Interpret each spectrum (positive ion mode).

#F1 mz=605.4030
{"mass": [161.0568, 179.0693, 184.0668, 197.0819, 207.0660, 225.0761, 226.0769, 281.1364, 381.1469, 433.2497, 434.2591, 489.3204, 493.2135, 493.2769, 494.2731, 545.3784, 546.3833, 605.4018], "y": [0.07, 0.06, 0.03, 0.10, 0.11, 0.48, 0.06, 0.06, 0.04, 0.11, 0.04, 0.03, 0.05, 0.30, 0.06, 0.23, 0.09, 1.00], "label": ["C8H10NaO2+", "", "", "C10H13O4+", "C11H11O4+", "C11H13O5+", "", "", "", "", "", "C27H46NaO6+", "", "C25H42NaO8+", "", "C31H54NaO6+ (C2H4O2 lost)", "", "C33H58NaO8+ (precursor)"]}
Interpretation: Ion formula probably C33H58NaO8+. Confidence 0.67. Eluted at 8.6 min.

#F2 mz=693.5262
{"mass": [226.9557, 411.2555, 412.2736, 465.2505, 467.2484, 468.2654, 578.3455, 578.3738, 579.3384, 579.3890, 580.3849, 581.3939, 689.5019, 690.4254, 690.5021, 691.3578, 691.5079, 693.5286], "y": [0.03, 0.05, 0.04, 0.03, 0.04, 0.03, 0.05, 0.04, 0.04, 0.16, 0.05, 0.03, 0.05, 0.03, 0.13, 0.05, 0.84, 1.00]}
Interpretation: Likely inorganic or metal-containing ion. A better scan would help confirm this. Confidence 0.77. Eluted at 9.5 min.

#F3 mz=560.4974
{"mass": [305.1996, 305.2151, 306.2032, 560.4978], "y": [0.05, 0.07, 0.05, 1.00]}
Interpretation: Ion formula probably C36H66NO3+. A better scan would help confirm this. Eluted at 9.4 min.

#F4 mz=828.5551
{"mass": [146.9828, 184.0123, 184.0716, 337.2747, 489.2294, 623.5115, 627.5391, 645.4856, 646.4976, 647.4806, 649.4416, 649.5194, 769.4853, 770.4355, 770.4910, 773.4854, 773.5297, 828.5611], "y": [1.00, 0.10, 0.56, 0.12, 0.10, 0.20, 0.10, 0.87, 0.37, 0.14, 0.13, 0.37, 0.30, 0.13, 0.27, 0.14, 0.08, 0.37], "label": ["", "C5H8NNaO3P+", "", "C21H37O3+", "", "", "", "", "", "", "", "", "", "", "", "", "", ""]}
Interpretation: Composition C46H80NNaO8P+; not identified further. A better scan would help confirm this. Confidence 0.91. Eluted at 9.7 min.

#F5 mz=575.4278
{"mass": [237.1421, 239.0605, 295.1820, 333.1640, 351.0988, 351.1711, 352.1826, 368.3104, 459.2610, 463.1988, 463.3017, 464.3052, 465.3062, 572.4396, 573.5117, 575.4271], "y": [0.01, 0.01, 0.01, 0.01, 0.01, 0.06, 0.02, 0.01, 0.01, 0.02, 0.39, 0.11, 0.02, 0.01, 0.01, 1.00], "label": ["", "", "", "", "", "", "", "", "", "", "C25H44NaO6+", "", "", "", "", "C33H60NaO6+ (precursor)"]}
Interpretation: Ion formula probably C33H60NaO6+. A better scan would help confirm this. Confidence 0.69. Eluted at 9.3 min.
Chance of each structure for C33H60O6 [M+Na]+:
  tris(2-ethylhexyl) cyclohexane-1,2,4-tricarboxylate, CCCCC(CC)COC(=O)C1CCC(C(=O)OCC(CC)CCCC)C(C(=O)OCC(CC)CCCC)C1 0.09
  tris(2-ethylhexyl) cyclohexane-1,3,5-tricarboxylate, CCCCC(CC)COC(=O)C1CC(C(=O)OCC(CC)CCCC)CC(C(=O)OCC(CC)CCCC)C1 0.04
  tris(6-methylheptyl) cyclohexane-1,2,4-tricarboxylate, CC(C)CCCCCOC(=O)C1CCC(C(=O)OCCCCCC(C)C)C(C(=O)OCCCCCC(C)C)C1 0.04
  tris(6-methylheptyl) cyclohexane-1,3,5-tricarboxylate, CC(C)CCCCCOC(=O)C1CC(C(=O)OCCCCCC(C)C)CC(C(=O)OCCCCCC(C)C)C1 0.03
  tris(2-ethylhexyl) cyclohexane-1,2,3-tricarboxylate, CCCCC(CC)COC(=O)C1CCCC(C(=O)OCC(CC)CCCC)C1C(=O)OCC(CC)CCCC 0.03
  not listed 0.77

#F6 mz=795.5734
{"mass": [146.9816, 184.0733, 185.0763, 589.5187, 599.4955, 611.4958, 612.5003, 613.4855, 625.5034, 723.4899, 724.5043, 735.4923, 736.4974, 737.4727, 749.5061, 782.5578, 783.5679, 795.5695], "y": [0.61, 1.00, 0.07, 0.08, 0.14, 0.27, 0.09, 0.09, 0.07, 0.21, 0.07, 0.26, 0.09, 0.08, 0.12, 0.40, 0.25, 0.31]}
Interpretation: Ion formula probably C45H81NO8P+. Eluted at 9.0 min.

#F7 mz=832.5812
{"mass": [146.9818, 164.9973, 184.0727, 185.0718, 341.3019, 489.2381, 627.5360, 628.5386, 629.5477, 649.5164, 650.5176, 651.5170, 652.5184, 773.5090, 774.5081, 775.5203, 830.5663, 832.5823], "y": [0.66, 0.03, 1.00, 0.06, 0.05, 0.05, 0.15, 0.06, 0.03, 0.89, 0.35, 0.11, 0.04, 0.48, 0.27, 0.08, 0.03, 0.46], "label": ["", "", "", "", "C21H41O3+", "C25H39NaO6P+", "", "", "", "", "", "", "", "C43H75NaO8P+ (C3H9N lost)", "C42H74NNaO8P+ (C4H10 lost)", "C43H77NaO8P+ (C3H7N lost)", "", "C46H84NNaO8P+ (precursor)"]}
Interpretation: Ion formula probably C46H84NNaO8P+. Likely class: Glycerophospholipids. Confidence 0.61. Eluted at 8.8 min.

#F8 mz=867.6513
{"mass": [146.9839, 200.9542, 205.0470, 226.9493, 336.9251, 599.4904, 619.4768, 625.5177, 723.5035, 743.4568, 782.5602, 783.5527, 784.5474, 802.5450, 803.5387, 808.5837, 867.6511], "y": [0.02, 0.01, 0.01, 0.01, 0.01, 0.01, 0.01, 0.01, 0.01, 0.01, 0.02, 0.01, 0.01, 0.01, 0.01, 0.01, 1.00], "label": ["", "", "", "", "", "", "C33H68N2O6P+", "", "C40H72N2O7P+", "", "", "", "", "", "", "C46H83NO8P+ (C3H9N lost)", "C49H92N2O8P+ (precursor)"]}
Interpretation: Ion formula probably C49H92N2O8P+. Eluted at 9.9 min.

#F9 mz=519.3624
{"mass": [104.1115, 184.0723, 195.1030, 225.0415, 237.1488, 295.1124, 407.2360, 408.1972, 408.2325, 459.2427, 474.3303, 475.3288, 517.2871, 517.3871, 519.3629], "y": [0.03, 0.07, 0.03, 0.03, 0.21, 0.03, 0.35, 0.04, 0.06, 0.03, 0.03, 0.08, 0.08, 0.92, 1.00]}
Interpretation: Ion formula probably C29H52NaO6+. A better scan would help confirm this. Eluted at 8.7 min.

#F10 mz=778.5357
{"mass": [146.9817, 164.9902, 184.0732, 265.2495, 467.2520, 573.4769, 577.5199, 578.5242, 595.4680, 597.4888, 599.4992, 600.5063, 719.4501, 721.4710, 723.3520, 723.4960, 724.5008, 778.5393], "y": [1.00, 0.04, 0.17, 0.03, 0.06, 0.04, 0.38, 0.03, 0.11, 0.06, 0.61, 0.05, 0.05, 0.03, 0.03, 0.43, 0.04, 0.06], "label": ["", "", "", "", "C25H40O6P+", "", "C37H69O4+", "", "", "", "", "C35H71NO4P+", "", "", "", "C41H72O8P+ (C3H5N lost)", "", "C44H77NO8P+ (precursor)"]}
Interpretation: Ion formula probably C44H77NO8P+. Likely class: Glycerophospholipids. A better scan would help confirm this. Confidence 0.87. Eluted at 9.8 min.

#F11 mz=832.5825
{"mass": [146.9815, 164.9942, 184.0729, 185.0756, 341.3035, 489.2398, 627.5325, 628.5347, 649.3755, 649.5141, 650.5178, 651.5266, 652.5320, 773.5048, 774.5108, 775.5198, 776.5198, 832.5767], "y": [0.62, 0.07, 1.00, 0.05, 0.10, 0.05, 0.15, 0.07, 0.04, 0.72, 0.30, 0.13, 0.05, 0.43, 0.21, 0.09, 0.04, 0.37], "label": ["", "", "", "", "C21H41O3+", "C25H39NaO6P+", "", "", "", "", "", "", "", "C43H75NaO8P+ (C3H9N lost)", "", "C43H77NaO8P+ (C3H7N lost)", "", "C46H84NNaO8P+ (precursor)"]}
Interpretation: Ion formula probably C46H84NNaO8P+. Likely class: Glycerophospholipids. Confidence 0.61. Eluted at 8.8 min.

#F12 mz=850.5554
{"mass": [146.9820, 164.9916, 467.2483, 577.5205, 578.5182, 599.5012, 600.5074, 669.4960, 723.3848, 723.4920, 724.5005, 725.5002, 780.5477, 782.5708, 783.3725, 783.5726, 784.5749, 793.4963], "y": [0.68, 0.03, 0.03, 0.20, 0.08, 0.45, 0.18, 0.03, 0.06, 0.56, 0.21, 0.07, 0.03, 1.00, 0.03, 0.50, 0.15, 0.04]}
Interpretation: Ion formula probably C45H82NNaO10P+. This ion alone may not settle the call. Confidence 0.68. Eluted at 9.3 min.

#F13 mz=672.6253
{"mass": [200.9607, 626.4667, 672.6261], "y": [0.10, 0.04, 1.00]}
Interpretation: Composition C42H83NNaO3+; not identified further. This ion alone may not settle the call. Eluted at 9.6 min.

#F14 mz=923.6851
{"mass": [146.9809, 184.0706, 578.5219, 599.5076, 600.4999, 601.5010, 723.4297, 723.4986, 724.4071, 724.5043, 725.5103, 782.5317, 782.5801, 783.5731, 784.5887, 785.5931, 919.6619, 923.6883], "y": [0.34, 0.06, 0.06, 0.13, 0.18, 0.08, 0.05, 0.09, 0.05, 0.16, 0.10, 0.05, 0.23, 0.38, 0.29, 0.11, 0.07, 1.00], "label": ["", "", "C33H73NO4P+", "", "C38H66NO4+", "", "", "C41H72O8P+", "", "", "C41H74O8P+", "C43H77NO9P+", "", "", "C44H83NO8P+", "", "", "C52H96N2O9P+ (precursor)"]}
Interpretation: Tentatively the lipid PC 44:6;O (C52H92NO9P, [M+NH4]+). Confidence 0.61. Eluted at 9.7 min.

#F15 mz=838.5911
{"mass": [146.9819, 184.0734, 599.5106, 651.5087, 651.5430, 652.5283, 655.4305, 655.5246, 656.5119, 657.5285, 723.4728, 775.5218, 779.5058, 780.5065, 781.5141, 782.5575, 834.5977, 835.5975], "y": [0.65, 1.00, 0.09, 0.13, 0.12, 0.12, 0.09, 0.59, 0.17, 0.10, 0.07, 0.12, 0.28, 0.13, 0.10, 0.24, 0.10, 0.09], "label": ["", "", "", "C39H72O5P+", "", "", "C36H64O8P+", "", "", "", "", "C45H76O8P+ (C2H9NO lost)", "", "", "", "", "", ""]}
Interpretation: Ion formula probably C47H85NO9P+. Likely class: Glycerophospholipids. Confidence 0.80. Eluted at 8.9 min.

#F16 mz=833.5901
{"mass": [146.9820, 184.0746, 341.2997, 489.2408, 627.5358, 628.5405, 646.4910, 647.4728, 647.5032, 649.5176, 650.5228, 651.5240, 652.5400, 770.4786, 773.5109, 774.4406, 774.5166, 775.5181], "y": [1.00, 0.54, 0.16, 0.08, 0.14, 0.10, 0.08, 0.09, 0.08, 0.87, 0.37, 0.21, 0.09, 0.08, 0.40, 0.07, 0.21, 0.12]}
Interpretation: Ion formula probably C48H83NO8P+. What was isolated is the M+1 isotope of that ion. Confidence 0.69. Eluted at 9.3 min.

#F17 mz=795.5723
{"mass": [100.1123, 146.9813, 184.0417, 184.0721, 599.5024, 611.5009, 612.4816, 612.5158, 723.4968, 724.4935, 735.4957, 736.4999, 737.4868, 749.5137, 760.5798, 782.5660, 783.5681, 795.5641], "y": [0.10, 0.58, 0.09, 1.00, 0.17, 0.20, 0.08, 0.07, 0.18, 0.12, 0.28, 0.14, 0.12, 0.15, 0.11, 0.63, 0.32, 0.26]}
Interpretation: Ion formula probably C45H81NO8P+. Eluted at 9.0 min.

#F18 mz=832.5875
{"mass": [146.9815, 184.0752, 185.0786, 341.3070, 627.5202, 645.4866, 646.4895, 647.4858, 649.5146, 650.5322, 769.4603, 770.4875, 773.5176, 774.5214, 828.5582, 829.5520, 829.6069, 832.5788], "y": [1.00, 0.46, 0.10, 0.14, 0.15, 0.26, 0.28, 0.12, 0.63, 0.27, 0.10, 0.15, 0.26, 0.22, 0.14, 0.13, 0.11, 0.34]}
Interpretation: Ion formula probably C48H83NO8P+. A better scan would help confirm this. Eluted at 9.8 min.

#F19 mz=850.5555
{"mass": [146.9821, 164.9929, 467.2549, 577.5198, 578.5196, 599.5013, 600.5082, 601.5063, 669.5098, 723.4938, 724.4985, 725.5055, 780.5540, 782.5695, 783.4556, 783.5740, 784.5757, 793.4918], "y": [0.76, 0.06, 0.03, 0.22, 0.09, 0.45, 0.15, 0.04, 0.05, 0.50, 0.18, 0.07, 0.04, 1.00, 0.04, 0.49, 0.12, 0.05], "label": ["", "C2H7NaO5P+", "", "", "", "", "", "", "", "", "", "", "", "", "", "", "", "C42H75NaO10P+ (C3H7N lost)"]}
Interpretation: Ion formula probably C45H82NNaO10P+. This ion alone may not settle the call. Confidence 0.70. Eluted at 9.3 min.

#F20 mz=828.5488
{"mass": [146.9820, 164.9895, 184.0732, 337.2711, 477.3116, 623.4705, 623.5074, 641.5142, 645.4846, 646.4808, 649.5112, 765.4844, 769.4788, 770.4779, 773.5187, 825.5848, 826.6037, 828.5460], "y": [0.82, 0.07, 1.00, 0.09, 0.08, 0.07, 0.12, 0.10, 0.48, 0.19, 0.24, 0.07, 0.26, 0.14, 0.17, 0.11, 0.10, 0.28], "label": ["", "", "", "", "", "", "", "", "", "", "", "", "C43H71NaO8P+ (C3H9N lost)", "C42H70NNaO8P+ (C4H10 lost)", "", "", "", "C46H80NNaO8P+ (precursor)"]}
Interpretation: Composition C46H80NNaO8P+; not identified further. Likely class: Glycerophospholipids. A better scan would help confirm this. Confidence 0.95. Eluted at 9.2 min.

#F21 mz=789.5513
{"mass": [146.9843, 184.0735, 185.0760, 207.1045, 212.1026, 235.0926, 279.0864, 297.0954, 353.1598, 617.4055, 677.4211, 678.4297, 727.5063, 729.5246, 730.5341, 786.5902, 787.5951, 789.5469], "y": [0.03, 1.00, 0.08, 0.03, 0.03, 0.03, 0.08, 0.13, 0.02, 0.03, 0.06, 0.03, 0.02, 0.08, 0.05, 0.07, 0.04, 0.74], "label": ["", "", "", "", "", "", "", "", "", "", "", "", "", "C44H74O6P+ (CH4N2O lost)", "", "", "", "C45H78N2O7P+ (precursor)"]}
Interpretation: Tentatively the lipid SM 40:8;O3 (C45H77N2O7P, [M+H]+). Confidence 0.52. Eluted at 9.5 min.

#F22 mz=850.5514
{"mass": [146.9808, 184.0724, 577.5182, 597.4866, 598.4828, 599.4954, 600.5044, 669.4986, 670.5101, 721.4756, 723.4868, 724.4982, 780.5527, 781.5477, 782.5629, 783.5662, 784.5674, 793.5042], "y": [0.98, 0.30, 0.25, 0.14, 0.09, 0.39, 0.15, 0.31, 0.14, 0.12, 0.45, 0.20, 0.20, 0.17, 1.00, 0.35, 0.13, 0.13], "label": ["", "", "", "", "", "", "C33H72NNaO4P+", "", "", "", "", "", "", "", "", "", "", "C42H75NaO10P+ (C3H7N lost)"]}
Interpretation: Ion formula probably C45H82NNaO10P+. This ion alone may not settle the call. Confidence 0.71. Eluted at 8.7 min.

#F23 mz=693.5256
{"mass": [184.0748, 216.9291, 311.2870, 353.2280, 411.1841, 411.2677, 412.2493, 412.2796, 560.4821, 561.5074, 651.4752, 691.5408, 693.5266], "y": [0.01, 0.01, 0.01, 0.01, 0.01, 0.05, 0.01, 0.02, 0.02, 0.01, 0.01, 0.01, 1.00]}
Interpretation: Likely inorganic or metal-containing ion. A better scan would help confirm this. Confidence 0.77. Eluted at 9.4 min.

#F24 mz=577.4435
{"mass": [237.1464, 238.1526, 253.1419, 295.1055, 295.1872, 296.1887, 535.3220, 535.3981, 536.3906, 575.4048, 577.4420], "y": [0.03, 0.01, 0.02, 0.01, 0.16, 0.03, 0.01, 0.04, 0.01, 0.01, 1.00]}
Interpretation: Ion formula probably C35H61O6+. A better scan would help confirm this. Eluted at 9.1 min.

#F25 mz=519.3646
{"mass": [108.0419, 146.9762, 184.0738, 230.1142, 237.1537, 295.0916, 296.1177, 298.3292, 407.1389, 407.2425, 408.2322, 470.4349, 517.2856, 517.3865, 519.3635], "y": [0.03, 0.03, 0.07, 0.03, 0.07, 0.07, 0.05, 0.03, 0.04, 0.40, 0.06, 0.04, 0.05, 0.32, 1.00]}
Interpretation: Ion formula probably C29H52NaO6+. A better scan would help confirm this. Eluted at 8.7 min.

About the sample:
Source given for the study: animalia
Mass spectrometer: maXis
Preparation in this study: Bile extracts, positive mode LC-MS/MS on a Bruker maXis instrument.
Material: bile
Method: positive mode LC-MS/MS, maXis
Title: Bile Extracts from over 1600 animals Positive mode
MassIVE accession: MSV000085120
